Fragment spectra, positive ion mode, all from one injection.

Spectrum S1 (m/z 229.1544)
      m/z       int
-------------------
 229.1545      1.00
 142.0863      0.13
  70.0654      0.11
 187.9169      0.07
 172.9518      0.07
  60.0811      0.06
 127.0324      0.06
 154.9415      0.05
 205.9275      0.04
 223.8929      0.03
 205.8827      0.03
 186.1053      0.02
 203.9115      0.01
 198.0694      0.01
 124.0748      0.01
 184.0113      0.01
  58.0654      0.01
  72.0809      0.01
Main product ions: 142.0863 C7H12NO2+, 124.0748 C7H10NO+, 70.0654 C4H8N+, 60.0811 C3H10N+. Tentative composition C11H21N2O3+. tR 0.4 min.

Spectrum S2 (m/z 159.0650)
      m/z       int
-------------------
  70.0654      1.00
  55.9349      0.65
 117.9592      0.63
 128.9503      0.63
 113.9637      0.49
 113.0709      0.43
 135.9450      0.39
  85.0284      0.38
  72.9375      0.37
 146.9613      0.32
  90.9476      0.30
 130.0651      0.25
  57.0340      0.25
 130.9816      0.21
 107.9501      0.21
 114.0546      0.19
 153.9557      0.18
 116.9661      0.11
Reads as inorganic or metal-containing ion. A better scan would help confirm this. Confidence 0.78. tR 0.4 min.

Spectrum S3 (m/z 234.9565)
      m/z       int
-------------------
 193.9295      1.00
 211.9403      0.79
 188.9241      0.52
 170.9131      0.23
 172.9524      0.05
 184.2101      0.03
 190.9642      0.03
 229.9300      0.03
Reads as inorganic or metal-containing ion. Confidence 0.80. tR 0.4 min.

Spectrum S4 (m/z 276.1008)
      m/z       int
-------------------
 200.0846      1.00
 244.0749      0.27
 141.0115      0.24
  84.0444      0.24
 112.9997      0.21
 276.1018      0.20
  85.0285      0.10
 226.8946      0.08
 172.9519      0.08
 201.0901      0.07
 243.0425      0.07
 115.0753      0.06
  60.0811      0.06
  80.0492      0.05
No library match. Candidate ion formulas, none certain: C10H18N3O4S+ (70% of fragment height). If right, neutral C10H17N3O4S, [M+H]+. Neutral losses: CH4O to 244.0749. Fragments with one fitting formula: 115.0753 C6H11O2+, 85.0285 C4H5O2+, 84.0444 C4H6NO+, 60.0811 C3H10N+. Commonly read as 84.0444 (glutamate or glutamine fragment), though other structures fit. tR 0.4 min.

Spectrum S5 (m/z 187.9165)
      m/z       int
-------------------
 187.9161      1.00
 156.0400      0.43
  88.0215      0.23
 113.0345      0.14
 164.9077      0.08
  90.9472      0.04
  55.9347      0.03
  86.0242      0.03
Reads as inorganic or metal-containing ion. A better scan would help confirm this. Confidence 0.78. tR 0.4 min.

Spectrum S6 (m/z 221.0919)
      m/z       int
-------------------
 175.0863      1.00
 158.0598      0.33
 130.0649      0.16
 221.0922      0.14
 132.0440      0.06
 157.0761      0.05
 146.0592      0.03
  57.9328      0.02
Tentatively Oxindolylalanine, NC(CC1C(=O)Nc2ccccc21)C(=O)O (C11H12N2O3, [M+H]+). Likely class: Indoles and derivatives. Confidence 0.64. tR 0.5 min.
Structure candidates for C11H12N2O3 [M+H]+, most likely first: Oxindolylalanine, NC(CC1C(=O)Nc2ccccc21)C(=O)O (0.64); O=C(O)C1CC2c3ccccc3NOC2N1 (0.04); 2-(3-amino-2-oxo-3,4-dihydro-1H-quinolin-4-yl)acetic acid, NC1C(=O)Nc2ccccc2C1CC(=O)O (0.04); O=C(O)C1CC2(O)c3ccccc3NC2N1 (0.03); not listed (0.25)

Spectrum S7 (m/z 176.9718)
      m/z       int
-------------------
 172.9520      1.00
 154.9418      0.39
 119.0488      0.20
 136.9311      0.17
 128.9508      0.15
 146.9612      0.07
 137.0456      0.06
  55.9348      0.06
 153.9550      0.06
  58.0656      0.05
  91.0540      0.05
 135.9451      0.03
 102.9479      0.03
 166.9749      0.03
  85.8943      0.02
Reads as inorganic or metal-containing ion. Confidence 0.80. tR 0.5 min.

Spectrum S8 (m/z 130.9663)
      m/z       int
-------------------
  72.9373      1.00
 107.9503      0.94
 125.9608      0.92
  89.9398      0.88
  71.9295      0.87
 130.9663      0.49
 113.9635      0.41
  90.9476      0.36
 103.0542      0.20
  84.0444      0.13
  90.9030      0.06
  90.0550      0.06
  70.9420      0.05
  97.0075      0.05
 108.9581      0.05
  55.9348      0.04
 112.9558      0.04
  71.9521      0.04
Reads as inorganic or metal-containing ion. Confidence 0.80. tR 0.5 min.

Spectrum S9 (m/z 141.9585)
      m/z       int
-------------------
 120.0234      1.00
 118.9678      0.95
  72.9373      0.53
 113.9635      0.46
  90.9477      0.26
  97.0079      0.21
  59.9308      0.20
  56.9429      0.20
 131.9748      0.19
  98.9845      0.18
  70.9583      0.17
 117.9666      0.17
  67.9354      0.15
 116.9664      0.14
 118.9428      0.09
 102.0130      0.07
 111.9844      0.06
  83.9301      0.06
Reads as inorganic or metal-containing ion. Confidence 0.80. tR 0.5 min.

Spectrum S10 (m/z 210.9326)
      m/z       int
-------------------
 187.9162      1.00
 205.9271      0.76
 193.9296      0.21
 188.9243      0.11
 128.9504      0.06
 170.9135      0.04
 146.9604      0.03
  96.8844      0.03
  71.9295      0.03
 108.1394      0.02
Reads as inorganic or metal-containing ion. Confidence 0.80. tR 0.6 min.

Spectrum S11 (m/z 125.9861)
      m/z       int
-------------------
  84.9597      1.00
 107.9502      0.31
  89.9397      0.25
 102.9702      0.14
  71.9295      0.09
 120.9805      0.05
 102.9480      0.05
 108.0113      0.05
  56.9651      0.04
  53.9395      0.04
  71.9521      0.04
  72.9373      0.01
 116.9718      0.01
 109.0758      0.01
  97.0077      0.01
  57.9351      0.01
Reads as inorganic or metal-containing ion. Confidence 0.80. tR 0.6 min.

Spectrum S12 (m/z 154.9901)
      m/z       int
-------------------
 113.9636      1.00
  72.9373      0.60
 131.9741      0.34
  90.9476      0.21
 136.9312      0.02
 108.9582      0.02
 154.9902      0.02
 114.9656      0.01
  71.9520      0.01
Reads as inorganic or metal-containing ion. Confidence 0.80. tR 0.6 min.

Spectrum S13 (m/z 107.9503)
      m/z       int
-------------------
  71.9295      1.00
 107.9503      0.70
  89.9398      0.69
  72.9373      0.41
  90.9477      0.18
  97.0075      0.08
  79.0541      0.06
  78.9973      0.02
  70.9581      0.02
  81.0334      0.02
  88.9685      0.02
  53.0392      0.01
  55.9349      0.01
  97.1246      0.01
Reads as inorganic or metal-containing ion. Confidence 0.80. tR 0.6 min.

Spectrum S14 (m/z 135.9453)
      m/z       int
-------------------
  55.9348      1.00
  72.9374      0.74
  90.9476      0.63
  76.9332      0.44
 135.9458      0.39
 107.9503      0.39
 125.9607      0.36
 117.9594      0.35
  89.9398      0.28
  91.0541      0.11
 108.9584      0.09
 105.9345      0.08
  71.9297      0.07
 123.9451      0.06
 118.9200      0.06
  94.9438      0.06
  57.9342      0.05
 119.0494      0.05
Reads as inorganic or metal-containing ion. Confidence 0.80. tR 0.6 min.

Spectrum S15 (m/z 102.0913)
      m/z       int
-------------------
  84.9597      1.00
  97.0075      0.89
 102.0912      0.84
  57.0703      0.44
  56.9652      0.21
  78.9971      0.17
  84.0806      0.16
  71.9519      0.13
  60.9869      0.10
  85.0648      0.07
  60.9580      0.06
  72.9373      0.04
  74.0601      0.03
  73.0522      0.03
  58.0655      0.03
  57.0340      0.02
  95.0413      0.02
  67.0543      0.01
Composition C5H12NO+; not identified further. Much of the strong signal is not assigned to this ion. tR 0.7 min.

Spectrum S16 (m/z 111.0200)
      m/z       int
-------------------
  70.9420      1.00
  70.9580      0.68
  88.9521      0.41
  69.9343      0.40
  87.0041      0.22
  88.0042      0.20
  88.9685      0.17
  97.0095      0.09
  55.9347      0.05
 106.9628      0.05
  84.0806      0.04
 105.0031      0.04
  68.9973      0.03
Reads as inorganic or metal-containing ion. Confidence 0.80. tR 0.7 min.

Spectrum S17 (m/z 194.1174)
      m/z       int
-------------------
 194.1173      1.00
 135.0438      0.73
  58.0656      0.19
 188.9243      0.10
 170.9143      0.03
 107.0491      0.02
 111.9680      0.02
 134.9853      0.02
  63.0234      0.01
Main product ions: 135.0438 C8H7O2+, 58.0656 C3H8N+. Tentatively (4-carboxyphenyl)methyl-trimethylazanium, C[N+](C)(C)Cc1ccc(C(=O)O)cc1 (C11H16NO2, [M]+). Confidence 0.57. tR 0.7 min.
Structure candidates for C11H16NO2 [M]+, most likely first: (4-carboxyphenyl)methyl-trimethylazanium, C[N+](C)(C)Cc1ccc(C(=O)O)cc1 (0.57); (3-carboxyphenyl)methyl-trimethylazanium, C[N+](C)(C)Cc1cccc(C(=O)O)c1 (0.06); not listed (0.37)

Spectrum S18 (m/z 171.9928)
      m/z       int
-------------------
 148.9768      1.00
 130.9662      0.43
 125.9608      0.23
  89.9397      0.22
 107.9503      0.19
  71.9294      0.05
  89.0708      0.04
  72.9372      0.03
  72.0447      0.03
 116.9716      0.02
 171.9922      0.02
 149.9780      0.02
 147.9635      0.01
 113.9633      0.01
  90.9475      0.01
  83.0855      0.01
Reads as inorganic or metal-containing ion. Confidence 0.80. tR 0.8 min.

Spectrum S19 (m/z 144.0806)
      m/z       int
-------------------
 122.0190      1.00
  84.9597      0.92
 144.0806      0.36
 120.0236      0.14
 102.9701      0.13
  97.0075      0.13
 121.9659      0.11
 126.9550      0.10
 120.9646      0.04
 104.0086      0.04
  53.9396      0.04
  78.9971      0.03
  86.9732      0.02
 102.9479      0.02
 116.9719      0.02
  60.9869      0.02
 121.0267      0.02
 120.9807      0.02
Reads as inorganic or metal-containing ion. A better scan would help confirm this. Confidence 0.78. tR 0.8 min.

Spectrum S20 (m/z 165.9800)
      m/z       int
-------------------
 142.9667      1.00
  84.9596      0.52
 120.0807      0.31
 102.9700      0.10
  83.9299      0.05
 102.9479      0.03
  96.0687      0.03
Reads as inorganic or metal-containing ion. Confidence 0.80. tR 0.8 min.

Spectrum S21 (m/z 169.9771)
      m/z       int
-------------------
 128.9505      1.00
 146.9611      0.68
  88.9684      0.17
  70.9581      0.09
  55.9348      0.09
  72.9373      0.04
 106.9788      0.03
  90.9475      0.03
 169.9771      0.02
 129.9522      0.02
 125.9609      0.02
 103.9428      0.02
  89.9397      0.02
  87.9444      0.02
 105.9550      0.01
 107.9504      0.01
Reads as inorganic or metal-containing ion. Confidence 0.80. tR 1.0 min.

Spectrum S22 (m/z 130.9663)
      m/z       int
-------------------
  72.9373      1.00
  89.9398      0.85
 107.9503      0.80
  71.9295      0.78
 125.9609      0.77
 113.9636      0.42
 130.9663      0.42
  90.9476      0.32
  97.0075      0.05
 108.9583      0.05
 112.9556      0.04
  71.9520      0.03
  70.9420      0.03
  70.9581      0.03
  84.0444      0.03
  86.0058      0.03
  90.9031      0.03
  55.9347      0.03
Reads as inorganic or metal-containing ion. Confidence 0.80. tR 1.0 min.

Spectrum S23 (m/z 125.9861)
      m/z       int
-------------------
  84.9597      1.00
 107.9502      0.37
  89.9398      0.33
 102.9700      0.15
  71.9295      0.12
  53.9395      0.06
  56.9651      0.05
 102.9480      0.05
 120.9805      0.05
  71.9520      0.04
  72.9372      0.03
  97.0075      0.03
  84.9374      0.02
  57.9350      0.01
Reads as inorganic or metal-containing ion. Confidence 0.80. tR 1.1 min.

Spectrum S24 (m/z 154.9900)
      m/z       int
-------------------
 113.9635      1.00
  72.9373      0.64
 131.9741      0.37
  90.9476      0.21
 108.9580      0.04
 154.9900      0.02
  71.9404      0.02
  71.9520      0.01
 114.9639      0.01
Reads as inorganic or metal-containing ion. Confidence 0.80. tR 1.1 min.

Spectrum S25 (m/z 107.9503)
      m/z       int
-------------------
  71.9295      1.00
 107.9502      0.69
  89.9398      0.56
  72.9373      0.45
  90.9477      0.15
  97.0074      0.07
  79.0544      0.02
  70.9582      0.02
Reads as inorganic or metal-containing ion. Confidence 0.80. tR 1.1 min.

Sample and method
Species: Mus musculus
Instrument: Q Exactive
Study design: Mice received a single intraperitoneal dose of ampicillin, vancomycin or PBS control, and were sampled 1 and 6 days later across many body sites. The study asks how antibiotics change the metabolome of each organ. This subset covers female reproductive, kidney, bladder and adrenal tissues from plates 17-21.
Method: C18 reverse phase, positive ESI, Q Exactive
Material: ovary
Sex: female
Extract: methanol-water (1:1)
Data set: ABX 3D Mouse Plates 17-21
